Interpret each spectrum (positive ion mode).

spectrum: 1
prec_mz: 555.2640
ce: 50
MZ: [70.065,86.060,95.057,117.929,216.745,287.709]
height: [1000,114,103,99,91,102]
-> By mass alone: 86.060 C4H8NO+, 70.065 C4H8N+. No formula scored well. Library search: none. The spectrum may be mixed. It comes off at 15.6 min.

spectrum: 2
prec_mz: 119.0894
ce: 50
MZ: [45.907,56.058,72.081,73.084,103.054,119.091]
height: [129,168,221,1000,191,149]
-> Losses from the precursor: CH2O2 to 73.084. No formula scored well. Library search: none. It comes off at 15.8 min.

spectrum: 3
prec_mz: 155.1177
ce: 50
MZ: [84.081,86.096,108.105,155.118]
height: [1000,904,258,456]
ion: ["C5H10N+ (loss of C3H5NO)","C5H12N+ (loss of C3H3NO)",null,"precursor"]
-> C8H15N2O+; most likely C8H14N2O as [M+H]+. No structure assigned. It comes off at 15.7 min.

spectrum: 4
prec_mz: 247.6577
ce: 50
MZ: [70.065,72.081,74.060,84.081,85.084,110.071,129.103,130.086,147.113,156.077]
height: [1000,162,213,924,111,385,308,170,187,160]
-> No formula scored well. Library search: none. It comes off at 13.5 min.

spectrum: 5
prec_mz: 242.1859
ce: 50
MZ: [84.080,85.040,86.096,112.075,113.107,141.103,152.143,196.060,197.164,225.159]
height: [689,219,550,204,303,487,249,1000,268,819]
ion: ["C5H10N+","C3H5N2O+","C5H12N+","C6H10NO+","C6H13N2+","C7H13N2O+","C10H18N+ (loss of C2H6N2O2)",null,"C11H21N2O+ (loss of CH3NO)","C12H21N2O2+ (loss of NH3)"]
-> C12H24N3O2+; most likely C12H23N3O2 as [M+H]+. No structure assigned. It comes off at 14.7 min.
Possible structures for C12H23N3O2 [M+H]+ (probability): 3-(4-aminobutyl)-6-(2-methylpropyl)piperazine-2,5-dione, CC(C)CC1NC(=O)C(CCCCN)NC1=O: 34%; 3-(4-aminobutyl)-6-[(2S)-butan-2-yl]piperazine-2,5-dione, CCC(C)C1NC(=O)C(CCCCN)NC1=O (in silico): 12%; none of these: 54%

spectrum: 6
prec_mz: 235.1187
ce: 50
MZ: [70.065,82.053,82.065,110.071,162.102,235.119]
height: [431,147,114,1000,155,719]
ion: ["C4H8N+ pyrrolinium (proline/pyrrolidine immonium)",null,"C5H8N+","C5H8N3+ histidine immonium","C9H12N3+ (loss of C2H3NO2)","precursor"]
-> [M+H]+ of C11H14N4O2, probably Cyclo(his-pro), O=C1C(Cc2cnc[nH]2)N=C(O)C2CCCN12. Likely class: Carboxylic acids and derivatives. It comes off at 13.4 min.
Possible structures for C11H14N4O2 [M+H]+ (probability): Cyclo(his-pro), O=C1C(Cc2cnc[nH]2)N=C(O)C2CCCN12: 85%; none of these: 15%

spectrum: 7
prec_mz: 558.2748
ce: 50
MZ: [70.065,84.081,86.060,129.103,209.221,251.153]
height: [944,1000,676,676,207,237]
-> By mass alone: 86.060 C4H8NO+, 84.081 C5H10N+, 70.065 C4H8N+. No formula scored well. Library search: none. It comes off at 15.5 min.

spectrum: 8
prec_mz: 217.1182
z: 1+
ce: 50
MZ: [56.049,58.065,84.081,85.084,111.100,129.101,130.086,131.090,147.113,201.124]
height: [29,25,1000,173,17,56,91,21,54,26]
ion: [null,null,"C5H10N+",null,null,"C6H13N2O+ (loss of C3H4O3)","C6H12NO2+ (loss of C3H5NO2)",null,"C6H15N2O2+ (loss of C3H2O2)",null]
-> C9H17N2O4+; most likely C9H16N2O4 as [M+H]+. No structure assigned. Likely class: Carboxylic acids and derivatives. It comes off at 14.3 min.

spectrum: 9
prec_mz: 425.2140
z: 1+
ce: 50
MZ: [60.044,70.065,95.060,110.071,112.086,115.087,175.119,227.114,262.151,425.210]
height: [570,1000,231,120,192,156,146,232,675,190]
ion: ["C2H6NO+","C4H8N+","C5H7N2+","C5H8N3+","C5H10N3+","C5H11N2O+","C6H15N4O2+","C9H15N4O3+","C9H20N5O4+","precursor"]
-> [M+H]+ of C18H28N6O6; a weak lead is Ser-Arg-Tyr, NC(N)=NCCCC(NC(=O)C(N)CO)C(=O)NC(Cc1ccc(O)cc1)C(=O)O or something close to it. Likely class: Polypeptides. It comes off at 14.2 min.
Possible structures for C18H28N6O6 [M+H]+ (probability): Ser-Arg-Tyr, NC(N)=NCCCC(NC(=O)C(N)CO)C(=O)NC(Cc1ccc(O)cc1)C(=O)O: 36%; none of these: 64%

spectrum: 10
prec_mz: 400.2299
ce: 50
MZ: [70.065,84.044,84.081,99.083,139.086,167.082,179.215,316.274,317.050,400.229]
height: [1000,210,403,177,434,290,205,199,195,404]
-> By mass alone: 139.086 C7H11N2O+, 84.081 C5H10N+, 84.044 C4H6NO+, 70.065 C4H8N+. No formula scored well. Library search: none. It comes off at 14.1 min.

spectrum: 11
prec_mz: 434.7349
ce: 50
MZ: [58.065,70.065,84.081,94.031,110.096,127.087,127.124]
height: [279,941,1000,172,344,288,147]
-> By mass alone: 127.087 C6H11N2O+, 110.096 C7H12N+, 84.081 C5H10N+, 70.065 C4H8N+, 58.065 C3H8N+. No formula scored well. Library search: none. It comes off at 15.1 min.

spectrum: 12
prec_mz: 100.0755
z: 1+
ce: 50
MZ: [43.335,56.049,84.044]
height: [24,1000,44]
ion: [null,"C3H6N+ (loss of C2H4O)","C4H6NO+ (loss of CH4)"]
-> Composition C5H10NO+; not identified further. It comes off at 14.5 min.

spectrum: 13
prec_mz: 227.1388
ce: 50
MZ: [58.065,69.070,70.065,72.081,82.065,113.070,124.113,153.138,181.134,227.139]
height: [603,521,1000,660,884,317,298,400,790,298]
ion: ["C3H8N+","C5H9+","C4H8N+","C4H10N+","C5H8N+","C5H9N2O+","C8H14N+","C9H17N2+ (loss of C2H2O3)","C10H17N2O+ (loss of CH2O2)","precursor"]
-> C11H19N2O3+; most likely C11H18N2O3 as [M+H]+. No structure assigned. Likely class: Carboxylic acids and derivatives. It comes off at 14.6 min.

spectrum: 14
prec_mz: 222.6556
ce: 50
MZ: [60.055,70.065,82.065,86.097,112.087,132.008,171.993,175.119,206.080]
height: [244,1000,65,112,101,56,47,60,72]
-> No formula scored well. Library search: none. It comes off at 14.2 min.

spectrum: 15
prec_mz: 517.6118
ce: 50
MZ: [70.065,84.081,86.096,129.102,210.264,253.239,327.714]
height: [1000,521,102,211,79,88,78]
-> By mass alone: 129.102 C6H13N2O+, 86.096 C5H12N+, 84.081 C5H10N+, 70.065 C4H8N+. No formula scored well. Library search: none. The spectrum may be mixed. It comes off at 15.6 min.

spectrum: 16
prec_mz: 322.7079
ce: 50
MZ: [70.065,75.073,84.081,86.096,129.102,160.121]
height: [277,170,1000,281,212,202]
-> By mass alone: 86.096 C5H12N+, 84.081 C5H10N+, 70.065 C4H8N+. No formula scored well. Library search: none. It comes off at 14.6 min.

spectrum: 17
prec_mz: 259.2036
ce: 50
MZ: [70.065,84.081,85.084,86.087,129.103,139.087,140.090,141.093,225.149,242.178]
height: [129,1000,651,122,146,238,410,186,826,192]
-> Losses from the precursor: NH3 to 242.178. By mass alone: 129.103 C6H13N2O+. No formula scored well. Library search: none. It comes off at 13.8 min.

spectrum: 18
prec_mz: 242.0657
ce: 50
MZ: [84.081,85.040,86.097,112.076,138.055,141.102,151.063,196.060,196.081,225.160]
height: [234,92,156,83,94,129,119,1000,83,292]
ion: [null,null,null,"C6H10NO+","C7H8NO2+",null,"C8H9NO2+•","C9H10NO4+ (loss of CH2O2)",null,null]
-> C10H12NO6+; most likely C10H11NO6 as [M+H]+. No structure assigned. Likely class: Carboxylic acids and derivatives. The spectrum may be mixed. It comes off at 14.8 min.
Possible structures for C10H11NO6 [M+H]+ (probability): O=C(O)CN(CC(=O)O)c1ccc(O)c(O)c1 (in silico): 9%; O=C(O)CN(CC(=O)O)c1cc(O)cc(O)c1 (in silico): 3%; none of these: 88%

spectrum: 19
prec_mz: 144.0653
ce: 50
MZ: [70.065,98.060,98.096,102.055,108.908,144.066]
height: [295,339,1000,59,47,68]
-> Composition C6H10NO3+; not identified further. Some main peaks are unassigned, so the spectrum may be mixed. The spectrum may be mixed. It comes off at 15.0 min.

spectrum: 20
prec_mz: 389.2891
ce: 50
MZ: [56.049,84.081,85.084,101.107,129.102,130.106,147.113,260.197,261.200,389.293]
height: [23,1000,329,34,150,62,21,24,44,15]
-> By mass alone: 129.102 C6H13N2O+, 84.081 C5H10N+. No formula scored well. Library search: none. It comes off at 15.7 min.

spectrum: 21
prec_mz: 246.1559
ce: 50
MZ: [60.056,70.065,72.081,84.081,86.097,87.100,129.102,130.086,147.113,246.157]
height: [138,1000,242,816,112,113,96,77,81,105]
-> By mass alone: 147.113 C6H15N2O2+, 129.102 C6H13N2O+, 86.097 C5H12N+, 84.081 C5H10N+, 72.081 C4H10N+, 70.065 C4H8N+. No formula scored well. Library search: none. The spectrum may be mixed. It comes off at 14.5 min.

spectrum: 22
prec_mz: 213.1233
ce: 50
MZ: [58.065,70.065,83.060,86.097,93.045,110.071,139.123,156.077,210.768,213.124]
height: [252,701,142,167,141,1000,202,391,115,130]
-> Composition C10H17N2O3+; not identified further. This scan alone may not settle the call. The spectrum may be mixed. It comes off at 13.8 min.

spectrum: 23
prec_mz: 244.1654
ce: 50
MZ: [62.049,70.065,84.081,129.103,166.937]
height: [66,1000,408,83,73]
ion: [null,"C4H8N+","C5H10N+","C6H13N2O+",null]
-> Best ion formula, uncertain: C11H22N3O3+. Likely class: Carboxylic acids and derivatives. It comes off at 15.3 min.

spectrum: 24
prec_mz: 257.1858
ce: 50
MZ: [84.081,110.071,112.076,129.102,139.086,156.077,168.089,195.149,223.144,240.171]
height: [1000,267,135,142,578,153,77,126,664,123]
ion: ["C5H10N+",null,"C6H10NO+","C6H13N2O+","C7H11N2O+",null,null,"C11H19N2O+ (loss of C2H6O2)","C12H19N2O2+ (loss of CH6O)",null]
-> Best ion formula, uncertain: C13H25N2O3+. The spectrum may be mixed. It comes off at 13.2 min.

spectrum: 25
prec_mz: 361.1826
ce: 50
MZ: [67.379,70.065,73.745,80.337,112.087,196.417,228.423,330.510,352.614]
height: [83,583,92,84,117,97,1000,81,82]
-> Composition C13H25N6O6+; not identified further. Some main peaks are unassigned, so the spectrum may be mixed. It comes off at 15.1 min.

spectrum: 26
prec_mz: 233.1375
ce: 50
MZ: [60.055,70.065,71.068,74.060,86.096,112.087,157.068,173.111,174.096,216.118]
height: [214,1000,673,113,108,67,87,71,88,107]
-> By mass alone: 112.087 C5H10N3+, 86.096 C5H12N+, 74.060 C3H8NO+, 70.065 C4H8N+. No formula scored well. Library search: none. The spectrum may be mixed. It comes off at 15.0 min.

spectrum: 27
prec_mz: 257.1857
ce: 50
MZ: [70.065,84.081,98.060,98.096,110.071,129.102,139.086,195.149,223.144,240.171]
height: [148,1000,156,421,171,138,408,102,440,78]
ion: ["C4H8N+","C5H10N+","C5H8NO+","C6H12N+",null,"C6H13N2O+","C7H11N2O+","C11H19N2O+ (loss of C2H6O2)","C12H19N2O2+ (loss of CH6O)",null]
-> Best ion formula, uncertain: C13H25N2O3+. The spectrum may be mixed. It comes off at 13.9 min.

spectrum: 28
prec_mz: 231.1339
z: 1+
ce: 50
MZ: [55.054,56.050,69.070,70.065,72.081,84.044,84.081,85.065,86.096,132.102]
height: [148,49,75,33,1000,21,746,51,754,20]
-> By mass alone: 86.096 C5H12N+, 85.065 C5H9O+, 84.081 C5H10N+, 72.081 C4H10N+, 69.070 C5H9+, 55.054 C4H7+. No formula scored well. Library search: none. The spectrum may be mixed. It comes off at 14.0 min.

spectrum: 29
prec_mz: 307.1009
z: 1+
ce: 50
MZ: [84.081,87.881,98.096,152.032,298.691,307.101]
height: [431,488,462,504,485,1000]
ion: ["C5H10N+",null,"C6H12N+","C5H7NNaO3+",null,"precursor"]
-> C11H16N4NaO5+; most likely C11H16N4O5 as [M+Na]+. No structure assigned. This scan alone may not settle the call. It comes off at 13.5 min.
Possible structures for C11H16N4O5 [M+Na]+ (probability): gamma-Glu-His, NC(CCC(=O)NC(Cc1cnc[nH]1)C(=O)O)C(=O)O: 9%; Histidylglutamic acid, NC(Cc1c[nH]cn1)C(=O)NC(CCC(=O)O)C(=O)O: 5%; none of these: 86%

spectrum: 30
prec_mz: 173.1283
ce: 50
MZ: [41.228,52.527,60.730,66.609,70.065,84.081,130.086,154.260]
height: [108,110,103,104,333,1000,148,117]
ion: [null,null,null,null,"C4H8N+","C5H10N+ (loss of C3H7NO2)","C6H12NO2+ (loss of C2H5N)",null]
-> Composition C8H17N2O2+; not identified further. It comes off at 13.6 min.

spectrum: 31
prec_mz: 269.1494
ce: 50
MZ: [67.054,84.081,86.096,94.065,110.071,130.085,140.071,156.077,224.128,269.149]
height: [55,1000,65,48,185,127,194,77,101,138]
ion: ["C5H7+","C5H10N+","C5H12N+","C6H8N+",null,"C6H12NO2+","C7H10NO2+",null,"C12H18NO3+ (loss of CH3NO)","precursor"]
-> Best ion formula, uncertain: C13H21N2O4+. It comes off at 13.3 min.

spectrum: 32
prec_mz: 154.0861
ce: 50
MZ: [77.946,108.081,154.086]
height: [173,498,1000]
ion: [null,"C7H10N+ (loss of CH2O2)","precursor"]
-> C8H12NO2+; most likely C8H11NO2 as [M+H]+. No structure assigned. This scan alone may not settle the call. It comes off at 15.7 min.

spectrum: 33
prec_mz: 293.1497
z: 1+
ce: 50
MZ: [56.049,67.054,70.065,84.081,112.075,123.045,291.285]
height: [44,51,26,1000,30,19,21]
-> By mass alone: 84.081 C5H10N+, 67.054 C5H7+. No formula scored well. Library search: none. It comes off at 13.2 min.

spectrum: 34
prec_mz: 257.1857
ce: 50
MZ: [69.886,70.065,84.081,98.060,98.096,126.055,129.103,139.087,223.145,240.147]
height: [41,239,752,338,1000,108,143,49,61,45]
ion: [null,"C4H8N+","C5H10N+","C5H8NO+","C6H12N+","C6H8NO2+","C6H13N2O+","C7H11N2O+","C12H19N2O2+ (loss of CH6O)",null]
-> C13H25N2O3+; most likely C13H24N2O3 as [M+H]+. No structure assigned. Likely class: Carboxylic acids and derivatives. The spectrum may be mixed. It comes off at 15.7 min.

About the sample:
MS platform: Thermo Orbitrap Exploris 240
Sample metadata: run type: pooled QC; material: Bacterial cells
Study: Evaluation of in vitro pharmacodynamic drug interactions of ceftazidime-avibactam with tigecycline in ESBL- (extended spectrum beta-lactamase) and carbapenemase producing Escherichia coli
